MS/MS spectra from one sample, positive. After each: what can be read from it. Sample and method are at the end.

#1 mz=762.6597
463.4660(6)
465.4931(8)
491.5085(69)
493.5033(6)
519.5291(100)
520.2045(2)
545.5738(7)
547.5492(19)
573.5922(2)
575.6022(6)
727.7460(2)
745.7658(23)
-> The ion is C47H88NO6+. This scan alone may not settle the call. Some main peaks are unassigned, so the spectrum may be mixed. It comes off at 25.5 min.

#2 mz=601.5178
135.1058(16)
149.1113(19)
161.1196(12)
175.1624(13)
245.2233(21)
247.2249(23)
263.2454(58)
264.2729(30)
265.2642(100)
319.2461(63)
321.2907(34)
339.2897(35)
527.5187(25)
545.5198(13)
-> Tentative composition C39H69O4+. Some main peaks are unassigned, so the spectrum may be mixed. It comes off at 25.0 min.

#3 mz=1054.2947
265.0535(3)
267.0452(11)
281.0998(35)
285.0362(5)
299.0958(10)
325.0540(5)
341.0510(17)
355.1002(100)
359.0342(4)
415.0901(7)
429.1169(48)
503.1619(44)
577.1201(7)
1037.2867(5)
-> Likely siloxane background ion. This scan alone may not settle the call. Confidence 0.93. It comes off at 25.2 min.

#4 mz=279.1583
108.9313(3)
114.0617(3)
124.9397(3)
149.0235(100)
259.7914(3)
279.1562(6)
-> C16H23O4+; most likely C16H22O4 as [M+H]+. No structure assigned. Class: Benzene and substituted derivatives. Confidence 0.77. It comes off at 25.0 min.
Chance of each structure for C16H22O4 [M+H]+: Diisobutyl phthalate, CC(C)COC(=O)c1ccccc1C(=O)OCC(C)C, p=0.27 | Dibutyl phthalate, CCCCOC(=O)c1ccccc1C(=O)OCCCC, p=0.07 | Octyl hydrogen phthalate, CCCCCCCCOC(=O)c1ccccc1C(=O)O, p=0.06 | something else, p=0.60
Annotated peaks: m/z 279.1562 C16H23O4+ (precursor) | m/z 149.0235 C8H5O3+

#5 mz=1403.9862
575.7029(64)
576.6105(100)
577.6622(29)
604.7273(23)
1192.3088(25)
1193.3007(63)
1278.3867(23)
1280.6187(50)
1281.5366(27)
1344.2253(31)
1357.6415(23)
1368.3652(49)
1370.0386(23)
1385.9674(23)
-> Tentative composition C77H145O17P2+. Another ion of the same compound would help confirm this. It comes off at 24.9 min.

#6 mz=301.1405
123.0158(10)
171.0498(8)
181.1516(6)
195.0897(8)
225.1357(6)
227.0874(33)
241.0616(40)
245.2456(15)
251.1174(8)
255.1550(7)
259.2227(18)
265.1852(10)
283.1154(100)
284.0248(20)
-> Tentative composition C16H22NaO4+. This scan alone may not settle the call. Some main peaks are unassigned, so the spectrum may be mixed. It comes off at 25.5 min.

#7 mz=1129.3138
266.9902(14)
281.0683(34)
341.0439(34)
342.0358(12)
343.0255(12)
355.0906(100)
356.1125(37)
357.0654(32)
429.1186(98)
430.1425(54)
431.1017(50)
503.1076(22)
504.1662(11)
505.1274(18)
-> Likely siloxane background ion. This scan alone may not settle the call. Confidence 0.93. It comes off at 25.6 min.

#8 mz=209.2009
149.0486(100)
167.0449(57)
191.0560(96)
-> The ion is C13H25N2+. This scan alone may not settle the call. Some main peaks are unassigned, so the spectrum may be mixed. It comes off at 25.5 min.

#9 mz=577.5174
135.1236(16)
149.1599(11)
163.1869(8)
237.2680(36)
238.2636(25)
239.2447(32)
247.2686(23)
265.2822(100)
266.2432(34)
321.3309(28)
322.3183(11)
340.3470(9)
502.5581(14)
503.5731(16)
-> The ion is C37H69O4+. This scan alone may not settle the call. It comes off at 25.4 min.

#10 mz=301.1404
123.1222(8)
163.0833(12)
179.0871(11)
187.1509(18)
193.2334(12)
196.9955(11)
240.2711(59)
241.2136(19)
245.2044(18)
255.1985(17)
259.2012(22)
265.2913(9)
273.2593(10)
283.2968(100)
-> Tentative composition C16H22NaO4+. This scan alone may not settle the call. Some main peaks are unassigned, so the spectrum may be mixed. It comes off at 25.6 min.

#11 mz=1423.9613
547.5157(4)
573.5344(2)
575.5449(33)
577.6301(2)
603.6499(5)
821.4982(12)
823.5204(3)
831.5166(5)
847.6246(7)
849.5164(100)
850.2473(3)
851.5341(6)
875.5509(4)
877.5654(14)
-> Tentative composition C77H142NaO17P2+. This scan alone may not settle the call. Some main peaks are unassigned, so the spectrum may be mixed. It comes off at 25.1 min.

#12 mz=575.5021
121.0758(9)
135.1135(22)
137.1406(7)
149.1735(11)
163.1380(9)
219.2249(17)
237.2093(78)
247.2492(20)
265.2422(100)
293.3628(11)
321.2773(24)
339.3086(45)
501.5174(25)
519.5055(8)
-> Tentative composition C37H67O4+. This scan alone may not settle the call. Some main peaks are unassigned, so the spectrum may be mixed. It comes off at 25.4 min.

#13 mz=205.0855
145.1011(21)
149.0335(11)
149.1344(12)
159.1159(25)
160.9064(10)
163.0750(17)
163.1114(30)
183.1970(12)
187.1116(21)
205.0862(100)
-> Tentative composition C12H13O3+. This scan alone may not settle the call. It comes off at 25.7 min.

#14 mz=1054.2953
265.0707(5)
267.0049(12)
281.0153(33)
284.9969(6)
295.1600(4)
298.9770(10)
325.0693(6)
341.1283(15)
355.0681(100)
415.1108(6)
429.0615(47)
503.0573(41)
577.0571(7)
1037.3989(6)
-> Likely siloxane background ion. This scan alone may not settle the call. Confidence 0.93. It comes off at 25.3 min.

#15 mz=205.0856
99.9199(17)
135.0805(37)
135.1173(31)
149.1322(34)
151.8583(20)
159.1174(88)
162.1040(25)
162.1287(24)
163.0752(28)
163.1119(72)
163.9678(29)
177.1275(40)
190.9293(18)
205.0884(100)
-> Tentative composition C12H13O3+. This scan alone may not settle the call. It comes off at 25.1 min.

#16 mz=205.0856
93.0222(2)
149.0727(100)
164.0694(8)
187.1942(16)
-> Tentative composition C12H13O3+. This scan alone may not settle the call. Some main peaks are unassigned, so the spectrum may be mixed. It comes off at 25.5 min.

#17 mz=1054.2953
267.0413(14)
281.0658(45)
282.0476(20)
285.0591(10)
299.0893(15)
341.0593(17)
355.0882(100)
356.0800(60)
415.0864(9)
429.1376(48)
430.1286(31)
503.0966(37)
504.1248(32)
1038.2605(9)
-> Likely siloxane background ion. This scan alone may not settle the call. Confidence 0.93. It comes off at 25.3 min.

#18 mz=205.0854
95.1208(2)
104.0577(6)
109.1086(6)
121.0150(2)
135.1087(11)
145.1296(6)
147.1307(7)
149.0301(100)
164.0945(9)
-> Tentative composition C12H13O3+. Some main peaks are unassigned, so the spectrum may be mixed. It comes off at 25.3 min.

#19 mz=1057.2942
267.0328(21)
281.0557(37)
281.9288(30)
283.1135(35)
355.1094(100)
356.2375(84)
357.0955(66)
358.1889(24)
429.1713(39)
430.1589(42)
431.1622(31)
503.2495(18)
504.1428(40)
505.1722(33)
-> Likely siloxane background ion. This scan alone may not settle the call. Confidence 0.93. It comes off at 25.3 min.

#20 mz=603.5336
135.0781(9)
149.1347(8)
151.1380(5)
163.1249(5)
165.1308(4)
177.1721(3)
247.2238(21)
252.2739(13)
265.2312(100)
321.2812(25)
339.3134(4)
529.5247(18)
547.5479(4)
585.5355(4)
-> Tentative composition C39H71O4+. Some main peaks are unassigned, so the spectrum may be mixed. It comes off at 25.4 min.

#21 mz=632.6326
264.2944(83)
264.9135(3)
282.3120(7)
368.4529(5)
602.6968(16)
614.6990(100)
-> The ion is C42H82NO2+. This scan alone may not settle the call. Some main peaks are unassigned, so the spectrum may be mixed. It comes off at 25.4 min.

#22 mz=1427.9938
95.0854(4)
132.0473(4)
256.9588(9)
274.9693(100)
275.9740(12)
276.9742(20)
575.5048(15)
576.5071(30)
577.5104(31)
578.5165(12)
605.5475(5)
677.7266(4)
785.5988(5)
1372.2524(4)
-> Tentative composition C79H145O17P2+. The call may need more than this one scan. It comes off at 25.0 min.

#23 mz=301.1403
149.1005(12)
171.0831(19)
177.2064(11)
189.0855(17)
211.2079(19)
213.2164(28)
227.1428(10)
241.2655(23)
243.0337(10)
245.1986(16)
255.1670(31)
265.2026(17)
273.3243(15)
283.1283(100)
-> Tentative composition C16H22NaO4+. This scan alone may not settle the call. It comes off at 25.3 min.

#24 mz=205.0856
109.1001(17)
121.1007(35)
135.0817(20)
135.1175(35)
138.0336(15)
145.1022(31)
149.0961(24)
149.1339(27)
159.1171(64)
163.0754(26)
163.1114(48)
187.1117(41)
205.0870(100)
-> Tentative composition C12H13O3+. This scan alone may not settle the call. It comes off at 25.5 min.

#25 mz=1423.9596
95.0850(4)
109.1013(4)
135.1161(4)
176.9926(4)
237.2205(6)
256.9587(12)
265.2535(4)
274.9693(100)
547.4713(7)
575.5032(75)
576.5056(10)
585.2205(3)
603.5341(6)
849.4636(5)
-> A weak lead: CL 68:4, C77H142O17P2, [M+Na]+. Confidence 0.52. It comes off at 24.9 min.
Annotated peaks: m/z 274.9693 C3H10NaO9P2+ | m/z 256.9587 C3H8NaO8P2+ | m/z 237.2205 C16H29O+ | m/z 95.0850 C7H11+

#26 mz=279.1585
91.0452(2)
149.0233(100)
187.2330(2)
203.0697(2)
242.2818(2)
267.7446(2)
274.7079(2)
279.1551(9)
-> C16H23O4+; most likely C16H22O4 as [M+H]+. No structure assigned. Class: Benzene and substituted derivatives. Confidence 0.81. It comes off at 25.4 min.
Chance of each structure for C16H22O4 [M+H]+: Diisobutyl phthalate, CC(C)COC(=O)c1ccccc1C(=O)OCC(C)C, p=0.29 | Dibutyl phthalate, CCCCOC(=O)c1ccccc1C(=O)OCCCC, p=0.08 | Octyl hydrogen phthalate, CCCCCCCCOC(=O)c1ccccc1C(=O)O, p=0.07 | 2-Methyl butyl propyl phthalate, CCCOC(=O)c1ccccc1C(=O)OCC(C)CC, p=0.03 | something else, p=0.53
Annotated peaks: m/z 149.0233 C8H5O3+

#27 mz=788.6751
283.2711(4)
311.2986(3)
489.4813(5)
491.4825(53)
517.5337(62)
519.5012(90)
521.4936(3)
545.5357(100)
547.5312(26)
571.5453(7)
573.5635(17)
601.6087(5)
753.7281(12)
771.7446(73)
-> Tentative composition C49H90NO6+. This scan alone may not settle the call. Confidence 0.75. It comes off at 25.7 min.
Annotated peaks: m/z 571.5453 C39H71O2+ | m/z 517.5337 C36H69O+ | m/z 491.4825 C33H63O2+

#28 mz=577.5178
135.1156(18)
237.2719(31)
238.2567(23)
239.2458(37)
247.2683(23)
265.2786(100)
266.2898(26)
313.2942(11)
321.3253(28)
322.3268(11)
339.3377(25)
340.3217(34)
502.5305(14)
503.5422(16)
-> The ion is C37H69O4+. This scan alone may not settle the call. It comes off at 25.5 min.

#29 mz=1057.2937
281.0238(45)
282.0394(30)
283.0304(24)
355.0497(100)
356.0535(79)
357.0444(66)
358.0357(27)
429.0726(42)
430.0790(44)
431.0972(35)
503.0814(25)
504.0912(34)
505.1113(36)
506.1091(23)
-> Likely siloxane background ion. This scan alone may not settle the call. Confidence 0.93. It comes off at 25.2 min.

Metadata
Species: Homo sapiens
Instrument: LTQ Orbitrap Velos
Extract: chloroform/methanol lipid phase (MPLEx)
Time: 72 h
Material: hepatocarcinoma cell line cells
Method: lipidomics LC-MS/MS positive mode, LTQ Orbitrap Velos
Treatment: mock infection (no virus)
Data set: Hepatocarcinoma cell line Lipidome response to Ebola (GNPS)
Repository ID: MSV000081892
